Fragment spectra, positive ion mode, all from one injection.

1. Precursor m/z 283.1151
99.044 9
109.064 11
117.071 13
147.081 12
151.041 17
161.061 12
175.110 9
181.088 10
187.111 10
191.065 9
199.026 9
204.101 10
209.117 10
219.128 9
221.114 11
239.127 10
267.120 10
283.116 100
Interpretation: Tentative composition C12H20NaO6+. It comes off at 1.7 min.

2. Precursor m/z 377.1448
95.049 8 C6H7O+
107.084 7
125.095 8 C8H13O+
136.076 7 C8H10NO+
139.075 9 C8H11O2+
157.101 9 C12H13+
161.097 12
172.087 25 C10H10N3+
179.107 8 C11H15O2+
203.107 7 C13H15O2+
211.129 7
213.124 8 C10H17N2O3+
216.073 13 C8H12N2O5+•
243.088 100 C12H11N4O2+
244.092 25
287.164 10 C16H21N3O2+•
360.216 8
377.148 19 precursor
Interpretation: [M+H]+ of C17H20N4O6; best candidate, uncertain: Riboflavin, Cc1cc2nc3c(=O)[nH]c(=O)nc-3n(CC(O)C(O)C(O)CO)c2cc1C. Confidence 0.67. It comes off at 2.7 min.
Candidates for C17H20N4O6 [M+H]+, with the chance of each: Riboflavin, Cc1cc2nc3c(=O)[nH]c(=O)nc-3n(CC(O)C(O)C(O)CO)c2cc1C (67%); Cc1cc2nc(-c3nnco3)c(=O)n(CC(O)C(O)C(O)CO)c2cc1C (8%); Cc1cccc2c1nc1c(=O)n(C)c(=O)nc-1n2CC(O)C(O)C(O)CO (6%); Cc1cc2nc3[nH]c(=O)n(CC(O)C(O)C(O)CO)c(=O)c3nc2cc1C (6%); other (13%)

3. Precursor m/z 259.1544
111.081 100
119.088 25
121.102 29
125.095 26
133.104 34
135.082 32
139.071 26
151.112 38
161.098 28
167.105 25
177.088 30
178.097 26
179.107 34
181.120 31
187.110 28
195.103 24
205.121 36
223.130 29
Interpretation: Tentative composition C13H23O5+. A better scan would help confirm this. Some main peaks are unassigned, so the spectrum may be mixed. It comes off at 2.6 min.

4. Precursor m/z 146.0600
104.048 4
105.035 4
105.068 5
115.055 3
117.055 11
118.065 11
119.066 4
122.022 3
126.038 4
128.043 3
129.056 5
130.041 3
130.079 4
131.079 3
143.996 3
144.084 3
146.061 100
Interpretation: The ion is C9H8NO+. It comes off at 1.1 min.

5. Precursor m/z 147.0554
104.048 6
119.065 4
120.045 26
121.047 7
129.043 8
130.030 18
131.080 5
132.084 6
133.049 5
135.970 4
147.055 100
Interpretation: C8H7N2O+; most likely C8H6N2O as [M+H]+. No structure assigned. It comes off at 1.4 min.

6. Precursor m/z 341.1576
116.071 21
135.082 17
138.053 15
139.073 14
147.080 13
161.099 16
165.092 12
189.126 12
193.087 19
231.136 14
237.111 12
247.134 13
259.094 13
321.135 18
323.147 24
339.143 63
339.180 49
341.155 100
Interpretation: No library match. No confident formula. Precursor loses H2O to 323.147. By mass alone: 116.071 C5H10NO2+. It comes off at 2.7 min.

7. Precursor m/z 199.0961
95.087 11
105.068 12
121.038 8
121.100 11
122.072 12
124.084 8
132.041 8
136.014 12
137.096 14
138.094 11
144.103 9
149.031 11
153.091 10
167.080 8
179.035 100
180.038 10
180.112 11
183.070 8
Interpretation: Tentative composition C10H15O4+. Some main peaks are unassigned, so the spectrum may be mixed. It comes off at 2.3 min.

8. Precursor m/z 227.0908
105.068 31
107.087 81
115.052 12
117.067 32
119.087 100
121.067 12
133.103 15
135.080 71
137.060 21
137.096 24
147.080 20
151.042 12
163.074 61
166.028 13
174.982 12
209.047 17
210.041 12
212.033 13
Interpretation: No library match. No confident formula. Precursor loses CH2O2 + H2O to 163.074. By mass alone: 137.060 C8H9O2+. It comes off at 1.5 min.

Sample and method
Sample origin: Atta texana
Instrument: maXis
Material: fungus garden
Extract: dichloromethane-methanol (2:1)
Setting: fungus garden layer C
Method: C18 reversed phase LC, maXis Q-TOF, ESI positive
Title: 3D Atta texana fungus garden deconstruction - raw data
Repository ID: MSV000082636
